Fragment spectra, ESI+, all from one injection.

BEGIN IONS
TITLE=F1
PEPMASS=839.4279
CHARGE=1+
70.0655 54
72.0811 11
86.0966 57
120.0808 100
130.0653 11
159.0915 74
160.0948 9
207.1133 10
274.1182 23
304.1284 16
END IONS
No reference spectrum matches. Formula: undetermined. Low-mass fragments fit 159.0915 C10H11N2+, 130.0653 C9H8N+, 86.0966 C5H12N+, 72.0811 C4H10N+, 70.0655 C4H8N+. Often a marker: 159.0915 (tryptophan immonium), 86.0966 (leucine or isoleucine immonium), 70.0655 (proline immonium); isomers are possible. It comes off at 3.5 min.

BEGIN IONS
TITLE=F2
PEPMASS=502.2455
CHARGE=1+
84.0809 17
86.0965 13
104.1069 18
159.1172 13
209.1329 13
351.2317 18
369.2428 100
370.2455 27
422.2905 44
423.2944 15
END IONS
Best ion formula, uncertain: C24H40NO8S+. It comes off at 3.6 min.

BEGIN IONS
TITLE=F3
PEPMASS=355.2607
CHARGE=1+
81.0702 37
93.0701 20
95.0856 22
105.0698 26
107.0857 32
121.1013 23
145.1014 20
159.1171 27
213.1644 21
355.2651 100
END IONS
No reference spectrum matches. Ranked ion formulas (unconfirmed): C19H35N2O4+ (96% of fragment height). Low-mass fragments fit 159.1171 C12H15+, 145.1014 C11H13+, 121.1013 C9H13+, 107.0857 C8H11+, 105.0698 C8H9+, 95.0856 C7H11+, 93.0701 C7H9+, 81.0702 C6H9+. It comes off at 3.5 min.

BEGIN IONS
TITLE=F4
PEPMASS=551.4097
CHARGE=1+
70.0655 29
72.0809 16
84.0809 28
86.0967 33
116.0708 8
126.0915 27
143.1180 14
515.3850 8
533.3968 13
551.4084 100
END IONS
Best ion formula, uncertain: C31H55N2O6+. A better scan would help confirm this. (p = 0.69). It comes off at 3.5 min.
Peak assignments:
- 551.4084 C31H55N2O6+ (precursor)
- 533.3968 C31H53N2O5+ (loss of H2O)
- 515.3850 C31H51N2O4+ (loss of 2 H2O)
- 143.1180 C7H15N2O+
- 126.0915 C7H12NO+
- 116.0708 C5H10NO2+
- 86.0967 C5H12N+
- 84.0809 C5H10N+
- 72.0809 C4H10N+
- 70.0655 C4H8N+

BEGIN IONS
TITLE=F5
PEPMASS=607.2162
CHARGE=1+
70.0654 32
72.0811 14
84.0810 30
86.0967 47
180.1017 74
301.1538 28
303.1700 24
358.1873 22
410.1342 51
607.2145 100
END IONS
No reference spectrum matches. Formula: undetermined. Low-mass fragments fit 86.0967 C5H12N+, 84.0810 C5H10N+, 72.0811 C4H10N+, 70.0654 C4H8N+. Often a marker: 86.0967 (leucine or isoleucine immonium), 84.0810 (lysine or pipecolate immonium), 70.0654 (proline immonium); isomers are possible. It comes off at 3.5 min.

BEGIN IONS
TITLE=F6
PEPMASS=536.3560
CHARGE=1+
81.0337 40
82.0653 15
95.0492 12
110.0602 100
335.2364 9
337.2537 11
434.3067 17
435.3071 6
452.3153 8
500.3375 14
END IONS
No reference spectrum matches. Formula: undetermined. Neutral losses: 2 H2O to 500.3375. Low-mass fragments fit 82.0653 C5H8N+. It comes off at 3.6 min.

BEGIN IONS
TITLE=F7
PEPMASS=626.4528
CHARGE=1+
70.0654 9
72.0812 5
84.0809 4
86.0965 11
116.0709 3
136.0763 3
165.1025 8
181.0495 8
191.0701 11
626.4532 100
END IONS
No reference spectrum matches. Ranked ion formulas (unconfirmed): C37H60N3O5+ (85% of fragment height). Low-mass fragments fit 136.0763 C8H10NO+, 116.0709 C5H10NO2+, 86.0965 C5H12N+, 84.0809 C5H10N+, 72.0812 C4H10N+, 70.0654 C4H8N+. Often a marker: 136.0763 (tyrosine immonium), 86.0965 (leucine or isoleucine immonium), 84.0809 (lysine or pipecolate immonium); isomers are possible. It comes off at 3.7 min.

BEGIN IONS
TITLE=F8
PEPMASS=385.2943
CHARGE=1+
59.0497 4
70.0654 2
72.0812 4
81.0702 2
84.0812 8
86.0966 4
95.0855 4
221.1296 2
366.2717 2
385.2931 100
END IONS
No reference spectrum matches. Formula: undetermined. Low-mass fragments fit 95.0855 C7H11+, 86.0966 C5H12N+, 84.0812 C5H10N+, 81.0702 C6H9+, 72.0812 C4H10N+, 70.0654 C4H8N+, 59.0497 C3H7O+. Often a marker: 86.0966 (leucine or isoleucine immonium), 84.0812 (lysine or pipecolate immonium), 70.0654 (proline immonium); isomers are possible. It comes off at 3.7 min.

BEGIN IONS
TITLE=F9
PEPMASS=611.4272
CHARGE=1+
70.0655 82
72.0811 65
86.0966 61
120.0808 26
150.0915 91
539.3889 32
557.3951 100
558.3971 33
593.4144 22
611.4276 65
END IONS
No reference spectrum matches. Ranked ion formulas (unconfirmed): C33H59N2O8+ (90% of fragment height). Top candidate: [M+H]+ of C33H58N2O8. Under C33H59N2O8+: fragments: 593.4144 C33H57N2O7+, 557.3951 C33H53N2O5+, 150.0915 C9H12NO+, 86.0966 C5H12N+, 72.0811 C4H10N+, 70.0655 C4H8N+. Neutral losses: H2O to 593.4144, 3 H2O to 557.3951. It comes off at 3.5 min.

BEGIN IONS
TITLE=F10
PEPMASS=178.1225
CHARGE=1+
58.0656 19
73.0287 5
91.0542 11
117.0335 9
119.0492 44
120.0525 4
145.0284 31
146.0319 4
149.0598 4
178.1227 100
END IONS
Likely formula C11H16NO ([M]+, ion C11H16NO+). A better scan would help confirm this. (p = 0.77). It comes off at 3.4 min.
Structure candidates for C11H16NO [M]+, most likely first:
- (3-formylphenyl)methyl-trimethylazanium, C[N+](C)(C)Cc1cccc(C=O)c1, p=0.23
- trimethyl(phenacyl)azanium, C[N+](C)(C)CC(=O)c1ccccc1, p=0.13
- (2-formylphenyl)methyl-trimethylazanium, C[N+](C)(C)Cc1ccccc1C=O, p=0.08
- (4-formylphenyl)methyl-trimethylazanium, C[N+](C)(C)Cc1ccc(C=O)cc1, p=0.03
- other, p=0.53
Peak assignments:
- 178.1227 C11H16NO+ (precursor)
- 119.0492 C8H7O+ (loss of C3H9N)
- 91.0542 C7H7+ (loss of C4H9NO)
- 58.0656 C3H8N+ (loss of C8H8O)

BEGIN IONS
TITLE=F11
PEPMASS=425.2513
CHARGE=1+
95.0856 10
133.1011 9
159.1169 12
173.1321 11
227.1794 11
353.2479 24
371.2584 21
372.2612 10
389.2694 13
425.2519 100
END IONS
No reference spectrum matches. Formula: undetermined. Low-mass fragments fit 173.1321 C13H17+, 159.1169 C12H15+, 133.1011 C10H13+, 95.0856 C7H11+. It comes off at 3.6 min.

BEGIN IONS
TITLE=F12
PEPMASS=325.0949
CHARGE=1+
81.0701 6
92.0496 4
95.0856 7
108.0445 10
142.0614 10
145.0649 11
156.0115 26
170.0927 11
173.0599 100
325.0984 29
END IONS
Likely formula C13H16N4O4S ([M+H]+, ion C13H17N4O4S+). Likely class: Benzene and substituted derivatives. (p = 0.75). It comes off at 3.5 min.
Peak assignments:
- 325.0984 C13H17N4O4S+ (precursor)
- 173.0599 C11H9O2+ (loss of C2H8N4O2S)
- 170.0927 C7H12N3O2+ (loss of C6H5NO2S)
- 156.0115 C6H6NO2S+ (loss of C7H11N3O2)
- 145.0649 C10H9O+ (loss of C3H8N4O3S)
- 142.0614 C5H8N3O2+ (loss of C8H9NO2S)
- 108.0445 C6H6NO+
- 95.0856 C7H11+
- 92.0496 C6H6N+
- 81.0701 C6H9+

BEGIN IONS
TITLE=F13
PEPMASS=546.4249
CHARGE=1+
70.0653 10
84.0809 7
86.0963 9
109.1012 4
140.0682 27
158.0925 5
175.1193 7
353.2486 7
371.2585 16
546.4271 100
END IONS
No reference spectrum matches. Formula: undetermined. Low-mass fragments fit 109.1012 C8H13+, 86.0963 C5H12N+, 84.0809 C5H10N+, 70.0653 C4H8N+. Often a marker: 86.0963 (leucine or isoleucine immonium), 84.0809 (lysine or pipecolate immonium), 70.0653 (proline immonium); isomers are possible. It comes off at 3.6 min.

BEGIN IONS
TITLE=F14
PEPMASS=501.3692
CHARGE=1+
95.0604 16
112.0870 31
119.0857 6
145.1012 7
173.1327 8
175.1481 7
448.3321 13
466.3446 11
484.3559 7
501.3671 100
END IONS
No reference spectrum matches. Formula: undetermined. Low-mass fragments fit 173.1327 C13H17+, 145.1012 C11H13+, 119.0857 C9H11+, 95.0604 C5H7N2+. It comes off at 3.5 min.

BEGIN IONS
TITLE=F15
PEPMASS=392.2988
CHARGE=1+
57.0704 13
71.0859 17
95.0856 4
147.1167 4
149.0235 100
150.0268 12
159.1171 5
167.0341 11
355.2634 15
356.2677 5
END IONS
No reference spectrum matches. Formula: undetermined. Low-mass fragments fit 159.1171 C12H15+, 71.0859 C5H11+, 57.0704 C4H9+. It comes off at 3.7 min.

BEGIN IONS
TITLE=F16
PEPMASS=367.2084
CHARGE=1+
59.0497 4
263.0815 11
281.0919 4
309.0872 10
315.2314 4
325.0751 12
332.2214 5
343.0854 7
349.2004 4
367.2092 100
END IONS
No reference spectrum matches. Formula: undetermined. Low-mass fragments fit 59.0497 C3H7O+. It comes off at 3.5 min.

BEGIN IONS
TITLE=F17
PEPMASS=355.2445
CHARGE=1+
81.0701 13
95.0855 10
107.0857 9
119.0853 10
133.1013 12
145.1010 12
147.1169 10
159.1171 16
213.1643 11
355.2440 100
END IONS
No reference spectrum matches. Formula: undetermined. Low-mass fragments fit 159.1171 C12H15+, 147.1169 C11H15+, 145.1010 C11H13+, 133.1013 C10H13+, 119.0853 C9H11+, 107.0857 C8H11+, 95.0855 C7H11+, 81.0701 C6H9+. It comes off at 3.7 min.

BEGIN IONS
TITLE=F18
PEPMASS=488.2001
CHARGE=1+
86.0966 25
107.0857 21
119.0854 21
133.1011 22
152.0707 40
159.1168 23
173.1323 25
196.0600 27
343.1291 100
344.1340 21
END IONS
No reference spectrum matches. Formula: undetermined. Low-mass fragments fit 173.1323 C13H17+, 159.1168 C12H15+, 133.1011 C10H13+, 119.0854 C9H11+, 107.0857 C8H11+, 86.0966 C5H12N+. Often a marker: 86.0966 (leucine or isoleucine immonium); isomers are possible. It comes off at 3.4 min.

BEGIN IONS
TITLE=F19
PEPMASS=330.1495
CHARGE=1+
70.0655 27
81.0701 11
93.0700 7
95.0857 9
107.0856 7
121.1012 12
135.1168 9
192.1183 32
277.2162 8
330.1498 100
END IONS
Likely Paroxetine, Fc1ccc(C2CCNCC2COc2ccc3c(c2)OCO3)cc1 (C19H20FNO3, [M+H]+). A better scan would help confirm this. (p = 0.90). It comes off at 3.6 min.
Structure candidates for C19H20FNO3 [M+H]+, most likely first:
- Paroxetine, Fc1ccc(C2CCNCC2COc2ccc3c(c2)OCO3)cc1, p=0.90
- other, p=0.10
Peak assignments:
- 330.1498 C19H21FNO3+ (precursor)
- 192.1183 C12H15FN+ from *CC1CNCCC1c1ccc(F)cc1
- 135.1168 C10H15+ (loss of C9H6FNO3)
- 121.1012 C9H13+
- 107.0856 C8H11+
- 95.0857 C7H11+
- 81.0701 C6H9+
- 70.0655 C4H8N+

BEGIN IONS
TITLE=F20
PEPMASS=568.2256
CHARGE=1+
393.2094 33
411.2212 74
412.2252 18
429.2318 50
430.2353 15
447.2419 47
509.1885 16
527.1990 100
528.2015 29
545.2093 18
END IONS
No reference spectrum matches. Formula: undetermined. It comes off at 3.7 min.

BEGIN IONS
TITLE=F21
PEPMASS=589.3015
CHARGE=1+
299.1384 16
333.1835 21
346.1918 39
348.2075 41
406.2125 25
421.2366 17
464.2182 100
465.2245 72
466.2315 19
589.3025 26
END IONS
Likely formula C33H40N4O6 ([M+H]+, ion C33H41N4O6+). Likely class: Tetrapyrroles and derivatives. (p = 0.83). It comes off at 3.7 min.
Structure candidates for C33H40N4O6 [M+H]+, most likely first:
- CC=C1C(=CC2=NC(=Cc3[nH]c(CC4NC(=O)C(CC)=C4C)c(C)c3CCC(=O)O)C(CCC(=O)O)=C2C)NC(=O)C1C (in silico), p=0.10
- other, p=0.90
Peak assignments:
- 589.3025 C33H41N4O6+ (precursor)
- 466.2315 C26H32N3O5+ (loss of C7H9NO)
- 465.2245 C28H33O6+ (loss of C5H8N4)
- 464.2182 C26H30N3O5+ (loss of C7H11NO)
- 406.2125 C24H28N3O3+ (loss of C9H13NO3)
- 348.2075 C22H26N3O+
- 346.1918 C22H24N3O+
- 299.1384 C17H19N2O3+

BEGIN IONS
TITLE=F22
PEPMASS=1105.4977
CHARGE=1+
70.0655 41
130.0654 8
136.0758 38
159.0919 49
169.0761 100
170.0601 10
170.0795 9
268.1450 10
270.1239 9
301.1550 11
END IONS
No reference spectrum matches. Formula: undetermined. Low-mass fragments fit 159.0919 C10H11N2+, 130.0654 C9H8N+, 70.0655 C4H8N+. Often a marker: 159.0919 (tryptophan immonium), 70.0655 (proline immonium); isomers are possible. It comes off at 3.7 min.

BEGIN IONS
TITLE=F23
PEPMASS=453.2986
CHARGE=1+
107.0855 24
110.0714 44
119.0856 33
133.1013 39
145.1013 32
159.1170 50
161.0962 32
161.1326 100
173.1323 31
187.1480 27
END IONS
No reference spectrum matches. Formula: undetermined. Low-mass fragments fit 173.1323 C13H17+, 161.1326 C12H17+, 159.1170 C12H15+, 145.1013 C11H13+, 133.1013 C10H13+, 119.0856 C9H11+, 107.0855 C8H11+. It comes off at 3.6 min.

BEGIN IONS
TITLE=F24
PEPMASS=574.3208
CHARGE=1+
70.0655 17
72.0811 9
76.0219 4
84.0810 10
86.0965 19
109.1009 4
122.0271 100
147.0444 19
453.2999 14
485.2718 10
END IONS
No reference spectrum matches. Ranked ion formulas (unconfirmed): C32H48NO6S+ (91% of fragment height). Low-mass fragments fit 86.0965 C5H12N+, 84.0810 C5H10N+, 72.0811 C4H10N+, 70.0655 C4H8N+. Often a marker: 86.0965 (leucine or isoleucine immonium), 70.0655 (proline immonium); isomers are possible. It comes off at 3.5 min.

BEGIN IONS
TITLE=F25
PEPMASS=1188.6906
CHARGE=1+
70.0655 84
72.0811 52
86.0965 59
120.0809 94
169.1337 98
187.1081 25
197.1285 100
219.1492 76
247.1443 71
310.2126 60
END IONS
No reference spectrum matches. Formula: undetermined. Low-mass fragments fit 86.0965 C5H12N+, 72.0811 C4H10N+, 70.0655 C4H8N+. Often a marker: 86.0965 (leucine or isoleucine immonium), 70.0655 (proline immonium); isomers are possible. It comes off at 3.7 min.

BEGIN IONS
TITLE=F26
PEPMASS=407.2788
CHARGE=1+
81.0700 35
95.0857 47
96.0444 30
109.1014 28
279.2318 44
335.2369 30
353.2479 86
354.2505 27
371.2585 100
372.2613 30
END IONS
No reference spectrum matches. Formula: undetermined. Neutral losses: 2 H2O to 371.2585, 3 H2O to 353.2479. Low-mass fragments fit 109.1014 C8H13+, 95.0857 C7H11+, 81.0700 C6H9+. It comes off at 3.6 min.

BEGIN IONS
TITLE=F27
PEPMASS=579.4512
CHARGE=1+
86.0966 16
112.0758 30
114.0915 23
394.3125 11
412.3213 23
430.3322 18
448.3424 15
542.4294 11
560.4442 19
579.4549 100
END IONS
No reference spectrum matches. Ranked ion formulas (unconfirmed): C37H59N2O3+ (77% of fragment height). Low-mass fragments fit 86.0966 C5H12N+. Often a marker: 86.0966 (leucine or isoleucine immonium); isomers are possible. It comes off at 3.5 min.

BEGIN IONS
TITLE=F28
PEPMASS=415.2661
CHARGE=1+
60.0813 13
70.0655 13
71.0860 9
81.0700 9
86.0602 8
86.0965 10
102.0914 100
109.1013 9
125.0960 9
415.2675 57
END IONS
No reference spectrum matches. Formula: undetermined. Low-mass fragments fit 109.1013 C8H13+, 86.0965 C5H12N+, 86.0602 C4H8NO+, 81.0700 C6H9+, 71.0860 C5H11+, 70.0655 C4H8N+, 60.0813 C3H10N+. It comes off at 3.4 min.

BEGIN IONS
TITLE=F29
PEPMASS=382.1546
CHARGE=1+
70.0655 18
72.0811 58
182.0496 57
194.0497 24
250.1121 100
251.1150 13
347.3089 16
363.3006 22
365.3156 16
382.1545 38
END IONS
Likely CSc1nc(NCC=C(C)C)c2ncn(C3OC(CO)C(O)C3O)c2n1 (C16H23N5O4S, [M+H]+). Likely class: Purine nucleosides. (p = 0.75). It comes off at 3.7 min.
Structure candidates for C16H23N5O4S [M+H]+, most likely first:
- CSc1nc(NCC=C(C)C)c2ncn(C3OC(CO)C(O)C3O)c2n1, p=0.75
- other, p=0.25
Peak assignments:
- 382.1545 C16H24N5O4S+ (precursor)
- 250.1121 C11H16N5S+ from *n1cnc2c(NCC=C(C)C)nc(SC)nc21
- 182.0496 C6H8N5S+
- 72.0811 C4H10N+
- 70.0655 C4H8N+

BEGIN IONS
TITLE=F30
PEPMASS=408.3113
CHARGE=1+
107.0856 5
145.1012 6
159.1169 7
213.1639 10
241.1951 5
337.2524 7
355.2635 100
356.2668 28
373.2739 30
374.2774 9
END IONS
Tentatively 7alpha-hydroxy-3-oxo-5beta-cholan-24-oate, CC(CCC(=O)O)C1CCC2C3C(O)CC4CC(=O)CCC4(C)C3CCC12C or a related isomer (C24H38O4, [M+NH4]+). Likely class: Steroids and steroid derivatives. (p = 0.69). It comes off at 3.7 min.
Structure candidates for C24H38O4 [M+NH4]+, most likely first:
- Apocholic acid, CC(CCC(=O)O)C1CCC2=C3CCC4CC(O)CCC4(C)C3CC(O)C21C, p=0.30
- 7alpha-hydroxy-3-oxo-5beta-cholan-24-oate, CC(CCC(=O)O)C1CCC2C3C(O)CC4CC(=O)CCC4(C)C3CCC12C, p=0.12
- other, p=0.58
Peak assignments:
- 373.2739 C24H37O3+ (loss of H2O + NH3)
- 355.2635 C24H35O2+ (loss of 2 H2O + NH3)
- 337.2524 C24H33O+ (loss of H9NO3)
- 213.1639 C16H21+ (loss of C8H21NO4)
- 159.1169 C12H15+
- 145.1012 C11H13+
- 107.0856 C8H11+

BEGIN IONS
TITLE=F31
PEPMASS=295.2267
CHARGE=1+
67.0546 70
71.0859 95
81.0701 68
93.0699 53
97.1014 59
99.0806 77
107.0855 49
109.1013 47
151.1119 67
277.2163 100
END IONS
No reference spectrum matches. Formula: undetermined. Neutral losses: H2O to 277.2163. Low-mass fragments fit 109.1013 C8H13+, 107.0855 C8H11+, 97.1014 C7H13+, 93.0699 C7H9+, 81.0701 C6H9+, 71.0859 C5H11+, 67.0546 C5H7+. It comes off at 3.5 min.

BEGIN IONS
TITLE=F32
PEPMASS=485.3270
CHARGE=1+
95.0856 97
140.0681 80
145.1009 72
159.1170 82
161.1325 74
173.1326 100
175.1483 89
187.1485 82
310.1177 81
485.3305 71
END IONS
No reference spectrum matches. Ranked ion formulas (unconfirmed): C31H41N4O+ (89% of fragment height). Low-mass fragments fit 173.1326 C13H17+, 161.1325 C12H17+, 159.1170 C12H15+, 145.1009 C11H13+, 95.0856 C7H11+. It comes off at 3.7 min.

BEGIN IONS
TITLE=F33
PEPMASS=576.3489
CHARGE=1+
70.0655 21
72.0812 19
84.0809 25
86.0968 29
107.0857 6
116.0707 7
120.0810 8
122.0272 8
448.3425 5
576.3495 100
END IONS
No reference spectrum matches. Formula: undetermined. Low-mass fragments fit 116.0707 C5H10NO2+, 107.0857 C8H11+, 86.0968 C5H12N+, 84.0809 C5H10N+, 72.0812 C4H10N+, 70.0655 C4H8N+. Often a marker: 86.0968 (leucine or isoleucine immonium), 84.0809 (lysine or pipecolate immonium), 70.0655 (proline immonium); isomers are possible. It comes off at 3.7 min.

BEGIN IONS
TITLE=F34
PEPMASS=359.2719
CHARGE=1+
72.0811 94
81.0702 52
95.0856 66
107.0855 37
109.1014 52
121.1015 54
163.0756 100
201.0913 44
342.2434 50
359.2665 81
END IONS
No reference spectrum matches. Ranked ion formulas (unconfirmed): C19H39N2O2S+ (81% of fragment height). Top candidate: [M+H]+ of C19H38N2O2S. Under C19H39N2O2S+: peaks explained: 163.0756 C10H11O2+, 121.1015 C9H13+, 109.1014 C8H13+, 107.0855 C8H11+, 95.0856 C7H11+, 81.0702 C6H9+, 72.0811 C4H10N+. It comes off at 3.7 min.

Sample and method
Organism or sample type: Mus musculus
Instrument: Q Exactive
Material: feces
Method: C18 UHPLC, Q Exactive, positive mode
Strain: C57BL/6N
Title: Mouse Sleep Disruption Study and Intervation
Keywords: Sleep Disruption
